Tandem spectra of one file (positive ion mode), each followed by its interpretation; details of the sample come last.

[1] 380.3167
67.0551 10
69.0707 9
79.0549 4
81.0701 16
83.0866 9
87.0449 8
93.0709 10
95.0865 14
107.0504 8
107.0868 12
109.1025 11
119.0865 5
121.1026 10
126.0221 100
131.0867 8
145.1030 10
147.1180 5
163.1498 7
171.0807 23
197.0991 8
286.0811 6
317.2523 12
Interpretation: By mass alone: 131.0867 C10H11+, 121.1026 C9H13+, 109.1025 C8H13+, 107.0868 C8H11+, 107.0504 C7H7O+, 95.0865 C7H11+, 93.0709 C7H9+, 87.0449 C4H7O2+, 83.0866 C6H11+, 81.0701 C6H9+, 69.0707 C5H9+, 67.0551 C5H7+. Formula: undetermined. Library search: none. It comes off at 4.3 min.

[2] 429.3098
81.0699 37 C6H9+
93.0709 26 C7H9+
95.0855 55 C7H11+
107.0856 35 C8H11+
109.1013 33 C8H13+
119.0857 29 C9H11+
121.1013 34 C9H13+
133.0650 35 C9H9O+
133.1015 30 C10H13+
135.1169 31 C10H15+
145.1014 54 C11H13+
147.1171 40 C11H15+
157.1033 28
159.1168 55 C12H15+
161.1326 31 C12H17+
173.1326 30 C13H17+
185.1326 25 C14H17+
353.2475 38
393.2787 48
411.2896 100
412.2929 33
413.3055 42
Interpretation: Ion formula probably C21H41N4O5+. This spectrum alone may not be enough to confirm it. It comes off at 4.3 min.

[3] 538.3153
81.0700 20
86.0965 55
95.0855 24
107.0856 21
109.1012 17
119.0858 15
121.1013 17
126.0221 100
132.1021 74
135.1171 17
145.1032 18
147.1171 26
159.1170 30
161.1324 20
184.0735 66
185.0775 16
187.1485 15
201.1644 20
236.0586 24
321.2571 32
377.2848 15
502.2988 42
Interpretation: By mass alone: 161.1324 C12H17+, 159.1170 C12H15+, 147.1171 C11H15+, 135.1171 C10H15+, 121.1013 C9H13+, 119.0858 C9H11+, 109.1012 C8H13+, 107.0856 C8H11+, 95.0855 C7H11+, 86.0965 C5H12N+, 81.0700 C6H9+. Formula: undetermined. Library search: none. It comes off at 4.3 min.

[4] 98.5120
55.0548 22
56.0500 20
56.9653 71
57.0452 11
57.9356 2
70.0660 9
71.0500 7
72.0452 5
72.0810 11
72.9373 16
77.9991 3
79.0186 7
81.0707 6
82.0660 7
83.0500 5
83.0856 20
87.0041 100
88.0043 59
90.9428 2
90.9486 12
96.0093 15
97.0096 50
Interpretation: Formula: undetermined. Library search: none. It comes off at 4.3 min.

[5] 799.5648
107.0855 7 C8H11+
119.0856 4 C9H11+
121.1012 4
133.1014 5 C10H13+
145.1013 6 C11H13+
147.1169 8 C11H15+
159.1168 8 C12H15+
161.1324 6 C12H17+
199.1484 5 C15H19+
211.1484 5 C16H19+
213.1640 8 C16H21+
227.1434 4
245.1533 7 C16H21O2+
247.1690 11 C16H23O2+
259.1690 4
261.1844 7 C17H25O2+
319.2419 5 C24H31+
337.2522 7 C24H33O+
355.2631 79 C24H35O2+
356.2665 23
373.2738 100 C24H37O3+
374.2772 29
Interpretation: Ion formula probably C48H79O9+. This ion alone may not settle the call. It comes off at 4.3 min.

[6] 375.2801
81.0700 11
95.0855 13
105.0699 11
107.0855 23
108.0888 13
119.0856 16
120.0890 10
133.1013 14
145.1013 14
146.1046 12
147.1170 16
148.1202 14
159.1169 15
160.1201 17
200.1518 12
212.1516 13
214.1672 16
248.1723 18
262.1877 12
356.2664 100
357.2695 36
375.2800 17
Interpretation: By mass alone: 159.1169 C12H15+, 147.1170 C11H15+, 145.1013 C11H13+, 133.1013 C10H13+, 119.0856 C9H11+, 107.0855 C8H11+, 105.0699 C8H9+, 95.0855 C7H11+, 81.0700 C6H9+. Formula: undetermined. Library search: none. It comes off at 4.3 min.

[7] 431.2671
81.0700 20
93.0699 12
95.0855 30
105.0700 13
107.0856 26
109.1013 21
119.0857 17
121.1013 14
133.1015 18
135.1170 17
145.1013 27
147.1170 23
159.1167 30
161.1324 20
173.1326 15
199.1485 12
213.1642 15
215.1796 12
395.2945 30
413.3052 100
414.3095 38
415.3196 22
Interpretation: By mass alone: 173.1326 C13H17+, 161.1324 C12H17+, 159.1167 C12H15+, 147.1170 C11H15+, 145.1013 C11H13+, 135.1170 C10H15+, 133.1015 C10H13+, 121.1013 C9H13+, 119.0857 C9H11+, 109.1013 C8H13+, 107.0856 C8H11+, 105.0700 C8H9+, 95.0855 C7H11+, 93.0699 C7H9+, 81.0700 C6H9+. Formula: undetermined. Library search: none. It comes off at 4.4 min.

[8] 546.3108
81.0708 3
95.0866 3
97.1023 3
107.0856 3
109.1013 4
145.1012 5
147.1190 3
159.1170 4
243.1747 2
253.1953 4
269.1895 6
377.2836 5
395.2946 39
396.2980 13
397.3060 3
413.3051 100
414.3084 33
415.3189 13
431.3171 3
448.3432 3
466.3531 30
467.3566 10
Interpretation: Ion formula probably C27H48NO8S+. A better scan would help confirm this. It comes off at 4.4 min.

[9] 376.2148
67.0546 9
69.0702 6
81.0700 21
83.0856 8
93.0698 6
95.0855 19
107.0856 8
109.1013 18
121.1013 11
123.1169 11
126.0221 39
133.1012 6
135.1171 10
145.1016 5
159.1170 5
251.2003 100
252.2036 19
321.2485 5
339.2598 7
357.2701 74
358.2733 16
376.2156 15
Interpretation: By mass alone: 159.1170 C12H15+, 145.1016 C11H13+, 135.1171 C10H15+, 133.1012 C10H13+, 123.1169 C9H15+, 121.1013 C9H13+, 109.1013 C8H13+, 107.0856 C8H11+, 95.0855 C7H11+, 93.0698 C7H9+, 83.0856 C6H11+, 81.0700 C6H9+, 69.0702 C5H9+, 67.0546 C5H7+. Formula: undetermined. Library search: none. It comes off at 4.4 min.

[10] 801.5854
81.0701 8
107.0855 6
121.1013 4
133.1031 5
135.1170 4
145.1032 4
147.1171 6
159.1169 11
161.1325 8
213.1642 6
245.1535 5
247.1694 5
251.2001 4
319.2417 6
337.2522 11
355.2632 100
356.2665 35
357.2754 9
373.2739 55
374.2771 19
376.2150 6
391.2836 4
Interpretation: By mass alone: 161.1325 C12H17+, 159.1169 C12H15+, 147.1171 C11H15+, 107.0855 C8H11+, 81.0701 C6H9+. Formula: undetermined. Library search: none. It comes off at 4.4 min.

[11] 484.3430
81.0701 3 C6H9+
93.0699 2 C7H9+
95.0856 4 C7H11+
101.0597 2 C5H9O2+
107.0857 3 C8H11+
109.1026 2
119.0857 2 C9H11+
126.0220 4
133.1013 3 C10H13+
135.1187 3
145.1013 2 C11H13+
147.1169 2 C11H15+
159.1190 3
173.1327 2 C13H17+
235.1728 2
413.3051 13 C27H41O3+ (loss of C3H5NO)
414.3089 5
431.3159 10 C27H43O4+ (loss of C3H3N)
432.3193 4
465.2872 2
466.2938 2
484.3426 100 C30H46NO4+ precursor
Interpretation: Ion formula probably C30H46NO4+. This ion alone may not settle the call. It comes off at 4.4 min.

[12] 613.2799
107.0868 6 C8H11+
126.0221 42 C2H8NO3S+
159.1189 6
199.1519 8 C12H23S+
208.0642 14 C7H14NO4S+
209.1325 13
213.1641 10 C16H21+
225.1668 5 C14H25S+
227.1437 14 C16H19O+
227.1828 6 C14H27S+
319.2419 21
320.2509 5
337.2524 46
338.2561 12
462.2675 100
463.2704 34
464.2701 7
480.2780 37
481.2834 13
498.2892 16 C23H48NO6S2+
499.3018 6
516.3002 7 C26H46NO7S+ (loss of H3NO3S)
Interpretation: [M+NH4]+ of C26H45NO10S2; a weak lead is 3-Sulfocholyltaurine, CC(CCC(=O)NCCS(=O)(=O)O)C1CCC2C3C(O)CC4CC(OS(=O)(=O)O)CCC4(C)C3CC(O)C12C or something close to it. Likely class: Steroids and steroid derivatives. It comes off at 4.4 min.
Ranked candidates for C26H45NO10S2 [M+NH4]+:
- 3-Sulfocholyltaurine, CC(CCC(=O)NCCS(=O)(=O)O)C1CCC2C3C(O)CC4CC(OS(=O)(=O)O)CCC4(C)C3CC(O)C12C: 0.28
- CC(CCC(=O)NCCS(=O)(=O)O)C1CCC2C3C(OS(=O)(=O)O)CC4CC(O)CCC4(C)C3CC(O)C12C: 0.14
- CC(CCC(=O)NCCS(=O)(=O)O)C1CCC2C3C(O)CC4CC(O)CCC4(C)C3CC(OS(=O)(=O)O)C12C (in silico): 0.03
- other: 0.55

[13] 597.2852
95.0856 7 C7H11+
107.0870 7
126.0221 64 C2H8NO3S+
126.0567 8
135.1171 8 C10H15+
161.1346 10 C9H21S+
175.1508 10 C10H23S+
201.1640 16 C15H21+
208.0639 21 C7H14NO4S+
209.1329 10
215.1795 9 C16H23+
227.1442 8 C16H19O+
319.2414 8
321.2561 8
337.2524 19
338.2561 14
339.2681 17 C24H35O+
462.2666 22 C22H40NO9+
463.2715 22 C23H43O7S+
464.2830 100
465.2866 34
482.2932 10 C23H48NO5S2+
Interpretation: [M+NH4]+ of C26H45NO9S2; a weak lead is Taurochenodeoxycholic acid 3-sulfate, CC(CCC(=O)NCCS(=O)(=O)O)C1CCC2C3C(O)CC4CC(OS(=O)(=O)O)CCC4(C)C3CCC12C or something close to it. It comes off at 4.4 min.
Ranked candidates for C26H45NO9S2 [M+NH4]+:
- Taurochenodeoxycholic acid 3-sulfate, CC(CCC(=O)NCCS(=O)(=O)O)C1CCC2C3C(O)CC4CC(OS(=O)(=O)O)CCC4(C)C3CCC12C: 0.18
- Taurochenodeoxycholic acid 7-sulfate, CC(CCC(=O)NCCS(=O)(=O)O)C1CCC2C3C(OS(=O)(=O)O)CC4CC(O)CCC4(C)C3CCC12C: 0.04
- other: 0.78

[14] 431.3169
81.0701 22 C6H9+
93.0699 16 C7H9+
95.0856 33 C7H11+
97.1012 12 C7H13+
105.0700 12 C8H9+
107.0855 22 C8H11+
109.1013 23 C8H13+
119.0857 17 C9H11+
121.1014 19 C9H13+
133.1014 17 C10H13+
135.1171 18 C10H15+
145.1013 23 C11H13+
147.1170 23 C11H15+
149.1326 12 C11H17+
159.1190 25
161.1325 17 C12H17+
173.1350 13
253.1967 12 C19H25+
395.2946 35 C27H39O2+ (loss of 2 H2O)
413.3053 100 C27H41O3+ (loss of H2O)
414.3090 35
415.3203 33
Interpretation: [M+H-2H2O]+ of C27H46O6; a weak lead is CC(CCCC(CO)C(=O)O)C1CCC2C3C(O)CC4CC(O)CCC4(C)C3CC(O)C12C or something close to it. Likely class: Steroids and steroid derivatives. It comes off at 4.4 min.

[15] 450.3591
81.0701 22 C6H9+
93.0699 11 C7H9+
95.0855 20 C7H11+
107.0857 17 C8H11+
109.1013 20 C8H13+
119.0856 10 C9H11+
121.1013 16 C9H13+
133.1014 15 C10H13+
135.1171 20 C10H15+
147.1171 17 C11H15+
149.1326 16 C11H17+
159.1190 11
161.1325 19 C12H17+
163.1484 11 C12H19+
175.1483 14 C13H19+
189.1641 13 C14H21+
201.1644 11 C15H21+
215.1797 16 C16H23+
397.3106 39 C27H41O2+ (loss of 2 H2O + NH3)
398.3138 16
415.3210 100 C27H43O3+ (loss of H2O + NH3)
416.3246 33
Interpretation: Ion C27H48NO4+, likely [M+NH4]+ of C27H44O4; structure open. Likely class: Steroids and steroid derivatives. It comes off at 4.4 min.

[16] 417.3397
81.0700 63 C6H9+
93.0699 33 C7H9+
95.0855 69 C7H11+
105.0700 29 C8H9+
107.0855 50 C8H11+
109.1013 66 C8H13+
119.0857 31 C9H11+
121.1013 42 C9H13+
123.1171 24 C9H15+
133.1013 36 C10H13+
135.1169 35 C10H15+
145.1014 58 C11H13+
147.1170 37 C11H15+
149.1329 24 C11H17+
159.1168 51 C12H15+
161.1324 39 C12H17+
173.1351 26
255.2103 27 C19H27+
381.3162 53 C27H41O+ (loss of 2 H2O)
398.3138 29
399.3315 100
417.3412 41 C27H45O3+ precursor
Interpretation: Ion formula C27H45O3+; adduct and structure open. Likely class: Steroids and steroid derivatives. It comes off at 4.4 min.
Ranked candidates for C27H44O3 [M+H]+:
- Secalciferol, C=C1CCC(O)CC1=CC=C1CCCC2(C)C1CCC2C(C)CCC(O)C(C)(C)O: 0.20
- C=C1CCC(O)CC1=CC=C1CCCC2(C)C1CCC2C(C)CCCC(C)(O)CO: 0.08
- Calcitriol, C=C1C(=CC=C2CCCC3(C)C2CCC3C(C)CCCC(C)(C)O)CC(O)CC1O: 0.05
- other: 0.67

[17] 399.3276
67.0546 43 C5H7+
69.0702 34 C5H9+
81.0700 100 C6H9+
93.0700 35 C7H9+
95.0856 62 C7H11+
107.0856 53 C8H11+
109.1013 66 C8H13+
119.0857 44 C9H11+
121.1014 55 C9H13+
126.0222 80
131.0858 36 C10H11+
133.1015 59 C10H13+
135.1171 41 C10H15+
145.1013 53 C11H13+
147.1170 63 C11H15+
159.1169 64 C12H15+
161.1325 43 C12H17+
173.1327 38 C13H17+
229.1953 33 C17H25+
275.2000 61 C18H27O2+
381.3156 67 C27H41O+ (loss of H2O)
399.3268 85 C27H43O2+ precursor
Interpretation: Ion formula probably C27H43O2+. It comes off at 4.5 min.

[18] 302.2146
67.0547 9 C5H7+
69.0710 13 C5H9+
81.0710 19 C6H9+
83.0867 11 C6H11+
93.0711 9 C7H9+
95.0868 24 C7H11+
97.1026 8
107.0870 10
109.1029 23
119.0874 8
121.1031 9
123.1170 7 C9H15+
124.0777 23
133.1032 13
135.1191 8
137.0620 20 C5H13O2S+
147.1193 11 C8H19S+
165.1665 29
180.1051 100 C7H18NO2S+
189.1673 15 C11H25S+
207.1783 8
285.1876 12 C16H29O2S+ (loss of NH3)
Interpretation: Ion formula probably C16H32NO2S+. A better scan would help confirm this. It comes off at 4.5 min.

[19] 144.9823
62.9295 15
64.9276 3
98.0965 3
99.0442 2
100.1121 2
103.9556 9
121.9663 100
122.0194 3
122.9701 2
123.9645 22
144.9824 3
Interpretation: Likely inorganic or metal-containing ion. It comes off at 4.5 min.

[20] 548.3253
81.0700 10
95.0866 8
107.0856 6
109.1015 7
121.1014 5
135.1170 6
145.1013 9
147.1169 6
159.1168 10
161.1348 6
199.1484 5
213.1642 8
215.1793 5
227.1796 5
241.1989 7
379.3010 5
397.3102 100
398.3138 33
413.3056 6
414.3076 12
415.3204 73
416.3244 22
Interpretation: Ion C27H50NO8S+, likely [M+NH4]+ of C27H46O8S; structure open. It comes off at 4.5 min.

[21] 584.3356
60.0813 4
86.0965 16 C5H12N+
104.1071 47 C5H14NO+
105.1104 3
125.0001 6 C2H6O4P+
184.0736 100 C5H15NO4P+
185.0773 5
566.3235 4
Interpretation: Tentatively the lipid LPC 22:6;O (C30H50NO8P, [M+H]+). It comes off at 4.5 min.

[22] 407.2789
81.0700 26 C6H9+
93.0699 19 C7H9+
95.0855 32 C7H11+
107.0856 22 C8H11+
109.1012 17 C8H13+
119.0857 20 C9H11+
121.1014 17 C9H13+
126.0221 78
133.1013 17 C10H13+
135.1170 28 C10H15+
145.1014 21 C11H13+
147.1170 30 C11H15+
157.1013 21 C12H13+
159.1168 32 C12H15+
213.1638 21 C16H21+
335.2358 39 C24H31O+ (loss of H8O4)
353.2473 100 C24H33O2+ (loss of 3 H2O)
354.2507 26
355.2627 85
371.2578 43 C24H35O3+ (loss of 2 H2O)
373.2749 22
389.2693 21 C24H37O4+ (loss of H2O)
Interpretation: Ion C24H39O5+, likely [M+H]+ of C24H38O5; structure open. Likely class: Steroids and steroid derivatives. It comes off at 4.5 min.
Ranked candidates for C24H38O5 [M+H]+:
- 3-Dehydrocholic acid, CC(CCC(=O)O)C1CCC2C3C(O)CC4CC(=O)CCC4(C)C3CC(O)C12C: 0.18
- 6alpha,7alpha-Dihydroxy-3-oxo-5beta-cholan-24-oic Acid, CC(CCC(=O)O)C1CCC2C3C(O)C(O)C4CC(=O)CCC4(C)C3CCC12C: 0.08
- CC(CCC(=O)O)C1CCC2C3C(O)CC4CC(O)CCC4(C)C3C(=O)CC12C: 0.04
- CC(CCC(=O)O)C1CC(=O)C2C3CCC4CC(O)CCC4(C)C3CC(O)C12C: 0.03
- other: 0.67

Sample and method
Sample origin: Mus musculus
Acquired on: Q-Exactive
Preparation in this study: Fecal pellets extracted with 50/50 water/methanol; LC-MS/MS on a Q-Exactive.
Material: feces
Cage: 9
Medium: high-fat diet
Treatment: intermittent hypoxia (IHH)
Genotype: LDLR knockout
Latitude and longitude as deposited: 32.84 N, 117.26 W
Dose: 4 weeks
Extract: 50/50 water/methanol
Time: collection 7
Setting: In chamber
Data set: Mouse Fecal Metabolites
